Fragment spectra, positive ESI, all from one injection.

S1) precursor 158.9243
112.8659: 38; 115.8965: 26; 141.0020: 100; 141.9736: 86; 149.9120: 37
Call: Reads as inorganic or metal-containing ion. Confidence 0.65. tR 1142 s.

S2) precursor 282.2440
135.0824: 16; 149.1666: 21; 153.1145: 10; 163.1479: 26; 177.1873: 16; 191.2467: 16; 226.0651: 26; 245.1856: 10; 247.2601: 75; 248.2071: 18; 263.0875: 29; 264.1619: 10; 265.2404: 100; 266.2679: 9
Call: Ion formula probably C17H32NO2+. Much of the strong signal is not assigned to this ion. tR 116 s.

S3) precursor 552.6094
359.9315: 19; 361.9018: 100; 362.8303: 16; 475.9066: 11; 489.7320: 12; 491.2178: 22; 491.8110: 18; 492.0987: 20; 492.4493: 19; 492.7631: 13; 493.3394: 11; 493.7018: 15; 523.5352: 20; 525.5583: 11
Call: Reads as inorganic or metal-containing ion. Confidence 0.65. tR 1126 s.

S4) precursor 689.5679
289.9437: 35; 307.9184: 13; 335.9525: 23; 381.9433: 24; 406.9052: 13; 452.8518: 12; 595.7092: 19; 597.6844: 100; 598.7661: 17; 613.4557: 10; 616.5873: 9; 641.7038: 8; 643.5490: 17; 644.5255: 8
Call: Reads as inorganic or metal-containing ion. Confidence 0.65. tR 1141 s.

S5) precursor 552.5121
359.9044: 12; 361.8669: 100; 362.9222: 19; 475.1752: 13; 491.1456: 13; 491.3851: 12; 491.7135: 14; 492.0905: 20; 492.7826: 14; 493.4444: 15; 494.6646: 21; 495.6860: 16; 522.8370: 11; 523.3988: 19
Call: Reads as inorganic or metal-containing ion. Confidence 0.65. tR 1133 s.

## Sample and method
Organism or sample type: Fungi
Mass spectrometer: amaZon X
Preparation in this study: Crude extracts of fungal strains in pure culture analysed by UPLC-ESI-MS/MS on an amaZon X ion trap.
This injection: setting: root endosphere isolate; material: crude extract of pure fungal culture; method: UPLC-ESI-MS/MS, amaZon X
Project: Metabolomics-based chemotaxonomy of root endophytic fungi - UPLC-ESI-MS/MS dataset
Keywords: Endophytes, Fungi
Repository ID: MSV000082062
